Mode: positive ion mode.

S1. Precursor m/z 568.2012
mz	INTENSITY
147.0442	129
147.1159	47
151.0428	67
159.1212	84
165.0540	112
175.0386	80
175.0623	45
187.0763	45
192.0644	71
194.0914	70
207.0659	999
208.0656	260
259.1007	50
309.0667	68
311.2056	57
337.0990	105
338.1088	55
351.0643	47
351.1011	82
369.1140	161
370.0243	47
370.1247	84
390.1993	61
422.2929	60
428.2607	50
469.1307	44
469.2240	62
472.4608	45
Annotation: Tentative composition C26H34NO13+. It comes off at 3.3 min.
Annotated peaks: 147.0442: C9H7O2+; 147.1159: C11H15+; 165.0540: C9H9O3+; 175.0386: C10H7O3+; 187.0763: C12H11O2+; 192.0644: C10H10NO3+; 207.0659: C11H11O4+; 259.1007: C8H19O9+; 309.0667: C7H17O13+; 337.0990: C9H21O13+; 338.1088: C12H20NO10+; 469.1307: C21H25O12+ (C5H9NO lost)
Structure candidates for C26H30O13 [M+NH4]+, most likely first: COC(=O)C1=COC(OC2OC(CO)C(O)C(O)C2O)C2C(CO)=CC(OC(=O)C=Cc3ccc(O)cc3)C12: 37%; something else: 63%

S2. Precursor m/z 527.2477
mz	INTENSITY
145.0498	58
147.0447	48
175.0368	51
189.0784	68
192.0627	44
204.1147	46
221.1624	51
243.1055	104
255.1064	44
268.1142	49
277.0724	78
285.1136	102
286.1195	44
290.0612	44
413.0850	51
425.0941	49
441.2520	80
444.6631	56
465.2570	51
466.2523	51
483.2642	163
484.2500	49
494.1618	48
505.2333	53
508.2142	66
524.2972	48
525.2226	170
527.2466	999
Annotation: Tentative composition C24H40NaO11+. A better scan would help confirm this. It comes off at 3.4 min.
Annotated peaks: 145.0498: C6H9O4+; 147.0447: C9H7O2+; 175.0368: C8H8NaO3+; 243.1055: C8H19O8+; 255.1064: C9H19O8+; 277.0724: C14H13O6+; 285.1136: C17H17O4+; 441.2520: C23H37O8+ (CH3NaO3 lost); 527.2466: precursor

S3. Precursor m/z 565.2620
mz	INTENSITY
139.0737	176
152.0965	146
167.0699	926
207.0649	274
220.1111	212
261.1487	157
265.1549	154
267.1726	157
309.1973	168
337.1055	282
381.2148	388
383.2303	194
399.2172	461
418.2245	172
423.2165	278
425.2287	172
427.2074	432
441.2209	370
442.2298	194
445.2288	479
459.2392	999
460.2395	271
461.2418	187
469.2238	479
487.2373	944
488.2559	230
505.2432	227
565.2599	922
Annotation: Tentative composition C29H41O11+. It comes off at 3.6 min.
Annotated peaks: 167.0699: C9H11O3+; 207.0649: C11H11O4+; 261.1487: C16H21O3+; 267.1726: C19H23O+; 381.2148: C17H33O9+; 383.2303: C17H35O9+; 399.2172: C24H31O5+; 423.2165: C26H31O5+; 425.2287: C26H33O5+; 459.2392: C26H35O7+; 469.2238: C27H33O7+ (C2H8O4 lost); 487.2373: C27H35O8+ (C2H6O3 lost); 505.2432: C27H37O9+ (C2H4O2 lost); 565.2599: precursor

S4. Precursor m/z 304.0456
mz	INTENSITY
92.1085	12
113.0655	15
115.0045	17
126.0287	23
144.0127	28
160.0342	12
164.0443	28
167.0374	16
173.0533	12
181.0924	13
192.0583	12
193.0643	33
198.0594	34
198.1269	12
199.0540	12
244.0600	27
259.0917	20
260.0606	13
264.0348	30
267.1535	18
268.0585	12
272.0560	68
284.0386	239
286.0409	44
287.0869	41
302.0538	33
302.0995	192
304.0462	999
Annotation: Tentatively Norflurazon, CNc1cnn(-c2cccc(C(F)(F)F)c2)c(=O)c1Cl (C12H9ClF3N3O, [M+H]+). It comes off at 4.7 min.

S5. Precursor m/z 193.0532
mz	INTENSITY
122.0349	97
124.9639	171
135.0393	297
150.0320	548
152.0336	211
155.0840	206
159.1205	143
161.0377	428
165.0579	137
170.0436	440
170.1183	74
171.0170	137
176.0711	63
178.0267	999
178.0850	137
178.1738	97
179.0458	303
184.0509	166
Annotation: Reads as iron adduct ion (FeC9H15N+). It comes off at 5.5 min.

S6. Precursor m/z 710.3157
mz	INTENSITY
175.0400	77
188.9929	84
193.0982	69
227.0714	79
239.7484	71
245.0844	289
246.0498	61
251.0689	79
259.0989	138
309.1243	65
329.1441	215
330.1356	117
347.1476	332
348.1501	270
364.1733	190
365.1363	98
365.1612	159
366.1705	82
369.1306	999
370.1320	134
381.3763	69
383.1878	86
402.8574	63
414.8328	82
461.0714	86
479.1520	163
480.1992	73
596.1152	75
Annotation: Tentative composition C38H48NO12+. This ion alone may not settle the call. It comes off at 6.0 min.
Annotated peaks: 175.0400: C10H7O3+; 227.0714: C14H11O3+; 251.0689: C16H11O3+; 329.1441: C12H25O10+; 330.1356: C18H20NO5+; 347.1476: C19H23O6+; 348.1501: C11H26NO11+; 365.1363: C22H21O5+; 365.1612: C19H25O7+; 366.1705: C22H24NO4+; 383.1878: C23H27O5+; 461.0714: C21H17O12+; 479.1520: C23H27O11+

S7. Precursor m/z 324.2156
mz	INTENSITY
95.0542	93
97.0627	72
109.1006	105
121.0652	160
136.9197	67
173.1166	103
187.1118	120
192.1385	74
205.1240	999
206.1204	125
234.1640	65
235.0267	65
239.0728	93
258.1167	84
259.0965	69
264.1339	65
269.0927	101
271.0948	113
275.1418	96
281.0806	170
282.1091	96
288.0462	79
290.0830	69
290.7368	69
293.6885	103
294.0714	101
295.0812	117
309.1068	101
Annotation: Tentative composition C18H30NO4+. It comes off at 7.3 min.
Annotated peaks: 109.1006: C8H13+; 121.0652: C8H9O+; 173.1166: C9H17O3+; 192.1385: C12H18NO+; 205.1240: C13H17O2+

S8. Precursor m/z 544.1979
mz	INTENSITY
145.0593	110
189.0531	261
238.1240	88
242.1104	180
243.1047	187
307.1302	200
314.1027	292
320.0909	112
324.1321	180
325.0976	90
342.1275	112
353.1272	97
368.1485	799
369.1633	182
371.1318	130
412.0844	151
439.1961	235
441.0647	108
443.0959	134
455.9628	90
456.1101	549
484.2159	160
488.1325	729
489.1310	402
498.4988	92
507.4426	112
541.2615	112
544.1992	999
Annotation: Precursor loses C4H8 to 488.1325. It comes off at 7.7 min.

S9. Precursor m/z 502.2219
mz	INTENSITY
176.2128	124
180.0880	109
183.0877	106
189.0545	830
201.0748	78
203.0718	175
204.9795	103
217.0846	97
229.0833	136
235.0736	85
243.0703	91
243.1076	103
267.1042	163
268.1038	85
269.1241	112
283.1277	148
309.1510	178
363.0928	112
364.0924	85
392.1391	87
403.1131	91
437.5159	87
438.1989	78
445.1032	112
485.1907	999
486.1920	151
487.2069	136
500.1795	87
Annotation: Ion formula C30H32NO6+; adduct and structure open. A better scan would help confirm this. It comes off at 8.5 min.

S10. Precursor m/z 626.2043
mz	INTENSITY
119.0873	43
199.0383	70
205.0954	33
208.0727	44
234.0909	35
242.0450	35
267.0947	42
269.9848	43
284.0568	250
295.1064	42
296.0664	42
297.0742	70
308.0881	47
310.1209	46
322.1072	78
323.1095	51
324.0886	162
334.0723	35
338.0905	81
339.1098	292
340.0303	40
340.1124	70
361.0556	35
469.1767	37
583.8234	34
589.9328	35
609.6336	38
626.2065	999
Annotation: Formula candidates: C23H36N3O17+, score 0.15. It comes off at 9.2 min.

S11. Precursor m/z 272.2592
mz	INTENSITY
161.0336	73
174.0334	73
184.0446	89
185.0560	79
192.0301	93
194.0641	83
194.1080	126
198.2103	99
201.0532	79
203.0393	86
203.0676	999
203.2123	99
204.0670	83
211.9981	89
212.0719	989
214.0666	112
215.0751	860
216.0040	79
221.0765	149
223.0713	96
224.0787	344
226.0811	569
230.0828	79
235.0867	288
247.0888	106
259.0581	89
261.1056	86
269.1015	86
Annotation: Tentative composition C16H34NO2+. Some main peaks are unassigned, so the spectrum may be mixed. It comes off at 9.3 min.

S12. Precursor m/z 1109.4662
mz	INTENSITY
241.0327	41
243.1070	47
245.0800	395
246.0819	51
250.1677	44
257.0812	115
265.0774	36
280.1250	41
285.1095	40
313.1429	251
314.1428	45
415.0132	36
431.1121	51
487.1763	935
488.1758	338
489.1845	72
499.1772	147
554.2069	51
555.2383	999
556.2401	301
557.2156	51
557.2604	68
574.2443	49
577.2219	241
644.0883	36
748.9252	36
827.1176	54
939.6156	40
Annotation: Ion C68H69O14+, likely [2M+H]+ of C34H34O7; structure open. This ion alone may not settle the call. It comes off at 9.6 min.
Annotated peaks: 241.0327: C10H9O7+; 243.1070: C8H19O8+; 245.0800: C14H13O4+; 257.0812: C15H13O4+; 313.1429: C19H21O4+; 431.1121: C25H19O7+; 487.1763: C29H27O7+; 489.1845: C36H25O2+

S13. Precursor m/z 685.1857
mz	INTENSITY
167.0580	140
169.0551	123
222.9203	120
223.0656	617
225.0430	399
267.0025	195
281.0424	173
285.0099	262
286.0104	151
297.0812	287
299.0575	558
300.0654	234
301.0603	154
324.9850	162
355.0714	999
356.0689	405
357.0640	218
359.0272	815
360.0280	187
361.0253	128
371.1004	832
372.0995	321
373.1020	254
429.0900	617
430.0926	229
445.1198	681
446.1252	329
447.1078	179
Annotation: Reads as siloxane background ion. It comes off at 11.9 min.

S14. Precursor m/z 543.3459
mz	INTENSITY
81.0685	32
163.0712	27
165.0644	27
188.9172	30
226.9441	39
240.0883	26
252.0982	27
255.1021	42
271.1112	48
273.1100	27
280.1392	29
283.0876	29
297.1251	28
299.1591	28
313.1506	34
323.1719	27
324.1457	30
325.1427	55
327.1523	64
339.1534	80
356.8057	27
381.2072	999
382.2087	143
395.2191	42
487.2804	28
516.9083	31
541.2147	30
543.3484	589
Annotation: Formula candidates: C28H51N2O6S+, score 0.32. It comes off at 12.8 min.

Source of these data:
Organism or sample type: Citrus sinensis
Acquired on: maXis 4G
Preparation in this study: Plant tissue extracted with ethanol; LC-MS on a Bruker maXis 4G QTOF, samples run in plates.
Hlb disease rating: 1
Genotype: rootstock: Swingle
Health: Survivor
Strain: Hamlin
Material: Roots
Dataset: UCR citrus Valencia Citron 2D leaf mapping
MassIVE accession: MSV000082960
